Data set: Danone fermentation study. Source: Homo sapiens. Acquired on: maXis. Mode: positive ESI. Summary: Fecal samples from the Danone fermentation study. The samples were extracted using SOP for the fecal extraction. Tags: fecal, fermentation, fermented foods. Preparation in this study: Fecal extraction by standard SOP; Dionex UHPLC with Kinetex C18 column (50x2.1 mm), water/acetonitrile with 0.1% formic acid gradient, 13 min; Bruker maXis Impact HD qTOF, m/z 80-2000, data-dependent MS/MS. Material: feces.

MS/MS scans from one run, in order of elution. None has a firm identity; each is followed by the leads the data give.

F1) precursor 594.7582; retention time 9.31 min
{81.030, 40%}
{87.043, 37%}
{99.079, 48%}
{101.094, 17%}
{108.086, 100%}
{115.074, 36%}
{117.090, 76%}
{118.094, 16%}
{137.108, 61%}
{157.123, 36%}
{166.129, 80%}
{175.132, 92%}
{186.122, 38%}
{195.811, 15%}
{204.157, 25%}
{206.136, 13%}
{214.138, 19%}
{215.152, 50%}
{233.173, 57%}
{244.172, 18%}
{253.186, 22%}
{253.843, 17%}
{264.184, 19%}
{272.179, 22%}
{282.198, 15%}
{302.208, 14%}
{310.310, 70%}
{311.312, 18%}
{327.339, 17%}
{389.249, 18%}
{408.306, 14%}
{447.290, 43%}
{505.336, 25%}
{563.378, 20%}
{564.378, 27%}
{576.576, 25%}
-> Small ions: 157.123 C9H17O2+, 87.043 C4H7O2+.

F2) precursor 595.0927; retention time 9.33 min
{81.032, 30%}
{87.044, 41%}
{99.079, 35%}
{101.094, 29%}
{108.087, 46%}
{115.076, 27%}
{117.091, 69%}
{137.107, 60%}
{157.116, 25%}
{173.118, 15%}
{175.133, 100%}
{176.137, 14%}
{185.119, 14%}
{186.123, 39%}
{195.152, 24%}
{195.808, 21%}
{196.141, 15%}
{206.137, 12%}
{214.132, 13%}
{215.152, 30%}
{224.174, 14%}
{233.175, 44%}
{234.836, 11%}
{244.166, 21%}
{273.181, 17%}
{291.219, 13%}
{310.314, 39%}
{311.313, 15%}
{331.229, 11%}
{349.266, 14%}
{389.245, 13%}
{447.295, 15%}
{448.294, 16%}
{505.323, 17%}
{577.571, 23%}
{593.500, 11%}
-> Small ions: 137.107 C8H13N2+, 115.076 C6H11O2+, 87.044 C4H7O2+.

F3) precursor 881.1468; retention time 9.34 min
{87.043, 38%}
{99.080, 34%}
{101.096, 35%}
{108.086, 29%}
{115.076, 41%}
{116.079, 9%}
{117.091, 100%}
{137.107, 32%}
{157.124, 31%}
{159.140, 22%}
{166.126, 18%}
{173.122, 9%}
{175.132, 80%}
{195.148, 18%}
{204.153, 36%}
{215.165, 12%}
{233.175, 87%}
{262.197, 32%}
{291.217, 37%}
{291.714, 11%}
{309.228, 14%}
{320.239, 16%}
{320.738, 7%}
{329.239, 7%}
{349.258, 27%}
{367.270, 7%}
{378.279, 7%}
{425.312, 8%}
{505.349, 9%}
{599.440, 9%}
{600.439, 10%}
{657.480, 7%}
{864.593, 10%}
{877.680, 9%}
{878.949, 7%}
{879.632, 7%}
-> Small ions: 137.107 C8H13N2+, 115.076 C6H11O2+.

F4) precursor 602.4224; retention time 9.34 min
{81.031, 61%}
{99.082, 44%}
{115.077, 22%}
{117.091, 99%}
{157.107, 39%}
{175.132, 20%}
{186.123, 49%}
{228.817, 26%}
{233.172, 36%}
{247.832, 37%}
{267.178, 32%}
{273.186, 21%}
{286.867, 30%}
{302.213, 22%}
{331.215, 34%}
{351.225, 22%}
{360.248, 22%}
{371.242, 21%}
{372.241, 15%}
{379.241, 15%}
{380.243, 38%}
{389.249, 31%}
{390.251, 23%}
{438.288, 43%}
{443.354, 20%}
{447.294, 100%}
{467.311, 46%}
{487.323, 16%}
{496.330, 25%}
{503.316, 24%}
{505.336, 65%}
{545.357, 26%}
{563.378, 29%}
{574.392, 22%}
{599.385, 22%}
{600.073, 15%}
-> Losses from the precursor: C2H4 to 574.392. Small ions: 157.107 C6H13N4O+.

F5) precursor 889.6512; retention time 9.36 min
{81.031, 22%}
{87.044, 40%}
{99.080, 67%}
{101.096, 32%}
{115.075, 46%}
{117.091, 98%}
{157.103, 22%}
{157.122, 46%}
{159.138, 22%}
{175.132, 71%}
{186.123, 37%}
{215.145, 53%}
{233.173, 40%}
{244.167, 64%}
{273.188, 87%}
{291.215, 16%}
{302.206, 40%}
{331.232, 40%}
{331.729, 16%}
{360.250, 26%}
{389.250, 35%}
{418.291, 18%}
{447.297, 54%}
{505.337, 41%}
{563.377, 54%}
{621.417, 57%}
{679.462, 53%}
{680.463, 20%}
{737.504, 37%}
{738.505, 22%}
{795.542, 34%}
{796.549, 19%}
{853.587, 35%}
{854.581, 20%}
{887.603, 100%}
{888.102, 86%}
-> Small ions: 159.138 C9H19O2+, 117.091 C6H13O2+, 87.044 C4H7O2+.

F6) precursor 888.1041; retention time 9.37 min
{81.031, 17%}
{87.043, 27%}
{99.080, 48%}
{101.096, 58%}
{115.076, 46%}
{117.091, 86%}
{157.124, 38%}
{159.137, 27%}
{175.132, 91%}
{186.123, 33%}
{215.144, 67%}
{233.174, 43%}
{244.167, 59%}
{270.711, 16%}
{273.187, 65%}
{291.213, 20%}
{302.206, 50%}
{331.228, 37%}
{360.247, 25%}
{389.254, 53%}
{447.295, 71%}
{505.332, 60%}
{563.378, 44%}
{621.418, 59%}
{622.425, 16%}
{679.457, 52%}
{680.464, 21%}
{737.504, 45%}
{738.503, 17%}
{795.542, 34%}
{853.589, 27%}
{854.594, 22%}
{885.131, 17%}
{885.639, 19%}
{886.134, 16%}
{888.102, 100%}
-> Small ions: 115.076 C6H11O2+, 87.043 C4H7O2+.

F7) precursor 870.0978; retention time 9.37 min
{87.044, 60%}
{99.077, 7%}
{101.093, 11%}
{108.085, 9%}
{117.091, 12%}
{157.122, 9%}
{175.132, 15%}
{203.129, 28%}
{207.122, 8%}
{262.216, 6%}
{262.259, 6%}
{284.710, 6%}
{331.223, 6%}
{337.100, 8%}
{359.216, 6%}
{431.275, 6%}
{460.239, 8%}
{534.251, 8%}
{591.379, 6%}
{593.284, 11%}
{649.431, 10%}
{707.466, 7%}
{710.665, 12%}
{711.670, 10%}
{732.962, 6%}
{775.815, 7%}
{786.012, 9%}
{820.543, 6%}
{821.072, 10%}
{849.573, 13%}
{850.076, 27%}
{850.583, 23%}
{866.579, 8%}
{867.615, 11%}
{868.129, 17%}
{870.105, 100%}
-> Small ions: 117.091 C6H13O2+, 87.044 C4H7O2+.

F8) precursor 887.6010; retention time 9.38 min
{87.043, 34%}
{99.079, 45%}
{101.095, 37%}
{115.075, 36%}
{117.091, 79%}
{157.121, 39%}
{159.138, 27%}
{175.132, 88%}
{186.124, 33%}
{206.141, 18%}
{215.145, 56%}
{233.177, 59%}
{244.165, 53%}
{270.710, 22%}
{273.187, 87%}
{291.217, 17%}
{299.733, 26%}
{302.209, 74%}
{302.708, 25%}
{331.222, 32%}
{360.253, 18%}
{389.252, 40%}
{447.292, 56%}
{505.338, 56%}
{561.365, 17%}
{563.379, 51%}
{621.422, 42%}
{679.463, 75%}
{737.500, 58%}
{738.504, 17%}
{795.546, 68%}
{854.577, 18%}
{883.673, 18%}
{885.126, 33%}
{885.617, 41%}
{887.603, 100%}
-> Small ions: 159.138 C9H19O2+, 115.075 C6H11O2+, 87.043 C4H7O2+.

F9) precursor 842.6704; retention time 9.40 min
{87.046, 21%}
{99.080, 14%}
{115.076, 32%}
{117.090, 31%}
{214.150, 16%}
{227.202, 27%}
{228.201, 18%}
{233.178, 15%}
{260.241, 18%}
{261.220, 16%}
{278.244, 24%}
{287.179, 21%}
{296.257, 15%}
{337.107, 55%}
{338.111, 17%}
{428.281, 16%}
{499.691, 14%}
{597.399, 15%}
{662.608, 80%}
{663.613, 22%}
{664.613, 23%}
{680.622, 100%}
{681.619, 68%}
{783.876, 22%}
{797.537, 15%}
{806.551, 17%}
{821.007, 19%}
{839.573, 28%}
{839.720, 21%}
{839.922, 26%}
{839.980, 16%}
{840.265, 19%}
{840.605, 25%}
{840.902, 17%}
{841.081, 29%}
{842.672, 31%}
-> Likely the lipid HexCer 42:2;O4 (C48H91NO10, [M+H]+).

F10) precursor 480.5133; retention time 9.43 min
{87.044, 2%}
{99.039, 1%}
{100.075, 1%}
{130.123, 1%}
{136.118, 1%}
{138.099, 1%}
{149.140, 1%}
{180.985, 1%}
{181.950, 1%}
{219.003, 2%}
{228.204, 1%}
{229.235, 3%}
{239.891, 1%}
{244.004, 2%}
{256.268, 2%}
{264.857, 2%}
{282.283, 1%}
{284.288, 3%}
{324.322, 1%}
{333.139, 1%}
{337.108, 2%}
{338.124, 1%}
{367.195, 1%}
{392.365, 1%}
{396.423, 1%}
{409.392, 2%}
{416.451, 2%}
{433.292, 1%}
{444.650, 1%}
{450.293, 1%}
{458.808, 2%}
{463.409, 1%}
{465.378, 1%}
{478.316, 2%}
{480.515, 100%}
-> Best ion formula, uncertain: C32H66NO+. This scan alone may not settle the call.

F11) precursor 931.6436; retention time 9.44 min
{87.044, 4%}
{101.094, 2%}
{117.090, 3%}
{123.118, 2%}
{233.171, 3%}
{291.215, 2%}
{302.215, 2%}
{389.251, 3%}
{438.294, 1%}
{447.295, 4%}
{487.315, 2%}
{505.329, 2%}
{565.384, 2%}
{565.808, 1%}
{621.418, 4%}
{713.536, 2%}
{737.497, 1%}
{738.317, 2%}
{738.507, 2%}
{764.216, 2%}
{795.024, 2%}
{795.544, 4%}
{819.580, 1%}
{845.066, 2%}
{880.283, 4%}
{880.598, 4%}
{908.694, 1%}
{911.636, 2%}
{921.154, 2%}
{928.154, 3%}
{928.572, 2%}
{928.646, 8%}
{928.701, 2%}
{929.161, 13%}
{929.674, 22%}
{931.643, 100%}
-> Small ions: 123.118 C9H15+, 87.044 C4H7O2+.

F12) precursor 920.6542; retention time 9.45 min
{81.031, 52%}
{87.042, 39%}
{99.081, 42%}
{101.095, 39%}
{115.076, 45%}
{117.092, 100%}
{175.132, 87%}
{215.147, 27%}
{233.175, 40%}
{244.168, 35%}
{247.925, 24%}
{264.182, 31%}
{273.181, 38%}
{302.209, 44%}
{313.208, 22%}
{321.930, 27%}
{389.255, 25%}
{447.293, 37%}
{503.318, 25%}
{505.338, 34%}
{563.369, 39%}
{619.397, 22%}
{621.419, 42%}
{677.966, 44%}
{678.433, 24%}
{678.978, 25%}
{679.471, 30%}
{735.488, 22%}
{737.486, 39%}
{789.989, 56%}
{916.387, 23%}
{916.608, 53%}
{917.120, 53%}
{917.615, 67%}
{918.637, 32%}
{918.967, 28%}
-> Small ions: 117.092 C6H13O2+, 115.076 C6H11O2+, 99.081 C6H11O+.

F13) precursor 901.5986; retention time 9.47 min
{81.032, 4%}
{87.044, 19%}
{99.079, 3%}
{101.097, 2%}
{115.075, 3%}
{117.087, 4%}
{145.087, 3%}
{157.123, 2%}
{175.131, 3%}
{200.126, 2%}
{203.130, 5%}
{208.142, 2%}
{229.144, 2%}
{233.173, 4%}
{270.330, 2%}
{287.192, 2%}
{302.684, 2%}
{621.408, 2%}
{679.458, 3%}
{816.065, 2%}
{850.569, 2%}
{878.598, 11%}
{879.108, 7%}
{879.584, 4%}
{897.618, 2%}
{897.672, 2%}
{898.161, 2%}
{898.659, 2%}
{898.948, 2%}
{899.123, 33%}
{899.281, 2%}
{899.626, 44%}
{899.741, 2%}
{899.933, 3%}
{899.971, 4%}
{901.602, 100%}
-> Small ions: 145.087 C7H13O3+, 87.044 C4H7O2+.

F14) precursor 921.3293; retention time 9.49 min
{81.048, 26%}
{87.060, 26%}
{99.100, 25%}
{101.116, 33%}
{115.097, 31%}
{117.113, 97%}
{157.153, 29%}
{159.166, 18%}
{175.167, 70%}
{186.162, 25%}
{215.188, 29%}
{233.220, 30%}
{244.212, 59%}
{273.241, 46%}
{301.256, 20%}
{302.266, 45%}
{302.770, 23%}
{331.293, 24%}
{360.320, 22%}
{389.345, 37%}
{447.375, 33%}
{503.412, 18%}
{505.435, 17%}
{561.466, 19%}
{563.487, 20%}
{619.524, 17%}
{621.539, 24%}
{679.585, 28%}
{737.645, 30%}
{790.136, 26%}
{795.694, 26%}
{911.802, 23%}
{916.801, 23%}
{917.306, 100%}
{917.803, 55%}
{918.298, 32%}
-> Small ions: 117.113 C4H13N4+, 115.097 C4H11N4+.

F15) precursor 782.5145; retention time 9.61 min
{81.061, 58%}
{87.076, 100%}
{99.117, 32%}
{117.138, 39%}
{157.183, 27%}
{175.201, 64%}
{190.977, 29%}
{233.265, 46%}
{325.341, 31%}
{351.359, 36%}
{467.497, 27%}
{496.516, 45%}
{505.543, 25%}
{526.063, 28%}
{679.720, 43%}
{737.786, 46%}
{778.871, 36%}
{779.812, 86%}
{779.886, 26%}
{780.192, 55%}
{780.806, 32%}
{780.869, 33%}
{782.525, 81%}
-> Small ions: 117.138 C6H17N2+, 99.117 C7H15+.

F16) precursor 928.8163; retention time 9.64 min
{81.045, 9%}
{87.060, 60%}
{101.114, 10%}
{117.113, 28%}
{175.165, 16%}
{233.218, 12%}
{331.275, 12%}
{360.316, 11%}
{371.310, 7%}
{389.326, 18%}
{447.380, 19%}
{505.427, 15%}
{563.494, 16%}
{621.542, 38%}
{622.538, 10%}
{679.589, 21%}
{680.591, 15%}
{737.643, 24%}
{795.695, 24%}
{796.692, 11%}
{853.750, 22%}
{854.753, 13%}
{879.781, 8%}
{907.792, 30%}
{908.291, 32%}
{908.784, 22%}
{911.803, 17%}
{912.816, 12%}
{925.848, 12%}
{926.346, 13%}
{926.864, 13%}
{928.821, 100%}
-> Small ions: 117.113 C4H13N4+, 81.045 C4H5N2+.
